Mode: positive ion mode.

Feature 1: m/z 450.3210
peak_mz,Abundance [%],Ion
448.346,100,
447.273,85,
414.303,73,C26H40NO3+ loss of 2 H2O
447.325,50,
339.269,46,C24H35O+
448.289,46,
147.116,42,C11H15+
448.249,40,
121.101,40,C9H13+
175.149,40,C13H19+
381.314,40,
264.194,37,
213.163,35,C16H21+
171.115,34,
119.085,30,C9H11+
133.066,30,C9H9O+
145.100,30,C11H13+
430.292,29,
173.134,28,C13H17+
187.147,28,C14H19+
161.133,27,C12H17+
199.147,27,C15H19+
81.069,26,C6H9+
95.087,25,C7H11+
215.177,24,C16H23+
337.253,24,C24H33O+
431.330,23,
107.084,23,C8H11+
133.100,22,C10H13+
227.128,22,C12H19O4+
412.281,22,
125.093,22,
399.328,22,
415.313,22,
109.101,21,C8H13+
158.082,21,C7H12NO3+
Assignment: Tentative composition C26H44NO5+. (p = 0.88). Eluted at 5.3 min.
Candidates for C26H43NO5 [M+H]+, with the chance of each: glycodeoxycholic acid, CC(CCC(=O)NCC(=O)O)C1CCC2C3CCC4CC(O)CCC4(C)C3CC(O)C12C: 0.14; none of these: 0.86

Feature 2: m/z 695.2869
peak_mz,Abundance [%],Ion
695.286,100,C32H48NaO15+ precursor
635.266,53,C30H44NaO13+ loss of C2H4O2
636.268,21,
575.246,21,
253.160,19,C18H21O+
693.430,13,
515.224,11,C26H36NaO9+
576.246,8,
169.101,7,
455.203,7,C24H32NaO7+
693.335,6,
254.161,5,
395.182,5,C22H28NaO5+
692.396,5,
637.273,5,
351.214,5,
365.194,4,
383.205,4,
379.207,4,
516.226,3,
381.228,3,
385.192,3,
335.160,3,C20H24NaO3+
335.224,3,C20H31O4+
135.080,3,
195.118,3,C15H15+
577.252,3,
379.244,2,
381.262,2,
382.257,2,
143.084,2,
131.086,2,C10H11+
173.099,2,
453.190,2,C24H30NaO7+
Assignment: Tentative composition C32H48NaO15+. (p = 0.58). Eluted at 5.5 min.

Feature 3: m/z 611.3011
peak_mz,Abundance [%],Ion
611.304,100,C29H48NaO12+ precursor
423.200,19,
609.326,16,
355.263,13,
309.255,11,
608.359,10,
373.273,10,
437.214,10,
413.267,7,
424.201,6,
609.261,5,
227.125,5,C10H20NaO4+
414.262,5,
211.093,4,C9H16NaO4+
356.266,4,
125.095,4,
401.217,4,
374.278,4,
337.251,4,C22H34NaO+
145.101,4,C11H13+
97.101,3,C7H13+
553.254,3,
133.083,3,
438.219,3,
403.753,3,
83.086,3,C6H11+
224.096,3,
465.254,3,C25H37O8+
89.060,3,C4H9O2+
151.112,2,C10H15O+
412.763,2,
593.362,2,
225.103,2,
310.258,2,
373.203,2,
171.102,2,C9H15O3+
Assignment: Tentative composition C29H48NaO12+. Eluted at 5.6 min.

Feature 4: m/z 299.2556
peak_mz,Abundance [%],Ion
95.085,100,C7H11+
109.100,80,C8H13+
81.069,45,C6H9+
133.100,43,C10H13+
155.142,33,C10H19O+
123.116,33,C9H15+
137.132,30,C10H17+
83.085,29,C6H11+
97.101,29,C7H13+
107.084,28,C8H11+
121.100,25,C9H13+
141.126,25,C9H17O+
119.085,24,C9H11+
105.070,23,C8H9+
245.225,20,C18H29+ loss of 3 H2O
147.115,20,C11H15+
137.095,19,C9H13O+
149.132,18,C11H17+
161.131,18,C12H17+
79.053,17,C6H7+
93.069,17,C7H9+
69.069,16,C5H9+
85.101,16,C6H13+
67.055,16,C5H7+
71.085,13,C5H11+
163.148,13,C12H19+
91.054,12,C7H7+
97.065,12,C6H9O+
135.116,10,C10H15+
151.111,10,C10H15O+
183.174,10,C12H23O+
111.079,10,C7H11O+
175.146,10,
282.279,10,
189.163,9,
123.081,9,C8H11O+
Assignment: Tentative composition C18H35O3+. Another ion of the same compound would help confirm this. (p = 0.88). Eluted at 6.0 min.

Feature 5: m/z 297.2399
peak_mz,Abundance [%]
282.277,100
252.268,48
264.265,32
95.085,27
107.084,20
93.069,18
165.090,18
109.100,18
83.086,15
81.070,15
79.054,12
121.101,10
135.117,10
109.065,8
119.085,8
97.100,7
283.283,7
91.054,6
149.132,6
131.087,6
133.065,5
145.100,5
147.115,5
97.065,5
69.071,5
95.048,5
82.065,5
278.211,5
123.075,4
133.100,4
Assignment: Tentative composition C18H33O3+. Much of the strong signal is not assigned to this ion. Eluted at 6.1 min.

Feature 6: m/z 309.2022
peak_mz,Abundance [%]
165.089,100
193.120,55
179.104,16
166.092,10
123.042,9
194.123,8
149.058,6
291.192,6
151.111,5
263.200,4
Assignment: C18H29O4+; most likely C18H28O4 as [M+H]+. No structure assigned. Much of the strong signal is not assigned to this ion. Eluted at 6.4 min.

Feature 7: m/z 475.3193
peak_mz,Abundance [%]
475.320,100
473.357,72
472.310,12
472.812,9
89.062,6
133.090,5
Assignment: Tentative composition C27H43N2O5+. This spectrum alone may not be enough to confirm it. Eluted at 7.1 min.

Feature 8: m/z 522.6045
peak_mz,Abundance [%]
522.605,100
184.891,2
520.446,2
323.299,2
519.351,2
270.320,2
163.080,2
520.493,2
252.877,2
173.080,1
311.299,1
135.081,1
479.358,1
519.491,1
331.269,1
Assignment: Reads as inorganic or metal-containing ion. A better scan would help confirm this. (p = 0.70). Eluted at 9.0 min.

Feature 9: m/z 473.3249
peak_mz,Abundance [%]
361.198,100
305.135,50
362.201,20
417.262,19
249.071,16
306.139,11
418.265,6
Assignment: C29H46O3P+; most likely C29H45O3P as [M+H]+. No structure assigned. Eluted at 9.2 min.

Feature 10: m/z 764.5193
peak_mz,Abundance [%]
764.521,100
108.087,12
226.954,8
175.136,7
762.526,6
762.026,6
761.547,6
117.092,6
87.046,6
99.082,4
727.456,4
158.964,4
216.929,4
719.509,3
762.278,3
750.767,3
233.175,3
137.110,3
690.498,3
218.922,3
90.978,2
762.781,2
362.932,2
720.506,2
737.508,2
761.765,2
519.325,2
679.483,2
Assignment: Tentative composition C43H75NO8P+. A better scan would help confirm this. Eluted at 9.6 min.

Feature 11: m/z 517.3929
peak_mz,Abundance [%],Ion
233.119,100,C14H17O3+
517.391,44,C30H54NaO5+ precursor
234.121,15,
235.132,13,
90.978,9,C3NaO2+
184.892,7,
252.882,6,
515.414,6,
251.131,5,
Assignment: C30H54NaO5+; most likely C30H54O5 as [M+Na]+. No structure assigned. A better scan would help confirm this. (p = 0.74). Eluted at 9.7 min.

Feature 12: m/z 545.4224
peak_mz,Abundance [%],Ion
261.150,100,
545.421,62,C32H58NaO5+ precursor
262.154,18,
543.410,8,
447.299,7,
542.536,6,
90.978,4,C3NaO2+
Assignment: C32H58NaO5+; most likely C32H58O5 as [M+Na]+. No structure assigned. (p = 0.86). Eluted at 9.9 min.
Candidates for C32H58O5 [M+Na]+, with the chance of each: CCCCCCCCCCCCCCCCCC(=O)OC1CCC(C)C23OC(C)C(CC(O)C12C)C3O (in silico): 0.04; CCCCCCCCCCCCCCCCCC(=O)OC1CCC(O)C2CC(=O)OC(C)CCCCC12 (in silico): 0.03; CCCCCCCCCCCCCCCCCOC1OC2OC3(C)CCC4C(C)CCC(C1C)C24OO3 (in silico): 0.03; none of these: 0.90

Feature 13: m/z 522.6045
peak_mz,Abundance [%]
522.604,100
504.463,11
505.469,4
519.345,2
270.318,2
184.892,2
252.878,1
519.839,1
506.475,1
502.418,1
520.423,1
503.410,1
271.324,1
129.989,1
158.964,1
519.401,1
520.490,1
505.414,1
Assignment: Reads as inorganic or metal-containing ion. A better scan would help confirm this. (p = 0.54). Eluted at 10.1 min.

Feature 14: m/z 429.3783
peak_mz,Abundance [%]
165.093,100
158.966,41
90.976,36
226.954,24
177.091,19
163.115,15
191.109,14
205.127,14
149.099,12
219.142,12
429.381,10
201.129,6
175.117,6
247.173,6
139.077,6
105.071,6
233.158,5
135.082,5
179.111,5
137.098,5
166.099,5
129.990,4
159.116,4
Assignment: Tentative composition C29H49O2+. A better scan would help confirm this. Much of the strong signal is not assigned to this ion. Eluted at 10.2 min.

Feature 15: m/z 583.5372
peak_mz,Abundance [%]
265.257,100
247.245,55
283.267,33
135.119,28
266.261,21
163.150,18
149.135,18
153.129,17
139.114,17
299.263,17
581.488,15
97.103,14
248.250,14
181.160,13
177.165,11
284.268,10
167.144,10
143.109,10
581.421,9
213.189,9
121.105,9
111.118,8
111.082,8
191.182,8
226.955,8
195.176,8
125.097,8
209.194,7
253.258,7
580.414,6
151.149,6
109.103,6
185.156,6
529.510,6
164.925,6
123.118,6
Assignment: C36H71O5+; most likely C36H70O5 as [M+H]+. No structure assigned. Much of the strong signal is not assigned to this ion. Eluted at 10.5 min.

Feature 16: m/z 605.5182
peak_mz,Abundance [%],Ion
605.518,100,C36H70NaO5+ precursor
323.260,32,
603.503,28,
321.244,17,
324.264,7,
447.297,4,
409.273,3,
322.247,3,
389.255,3,
438.295,3,
505.341,2,
467.316,2,
380.250,2,
602.491,2,
496.339,2,
371.244,2,
319.192,2,
563.382,2,
117.092,2,C6H13O2+
331.214,1,
351.228,1,
313.201,1,
175.135,1,
Assignment: C36H70NaO5+; most likely C36H70O5 as [M+Na]+. No structure assigned. Another ion of the same compound would help confirm this. (p = 0.85). Eluted at 10.6 min.

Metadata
Source: Homo sapiens
Instrument: impact
Method: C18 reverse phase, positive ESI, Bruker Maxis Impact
Clinical group: type 1 diabetes
Material: feces
Extract: methanol-water (1:1)
Title: SEED Grants - - Fecal
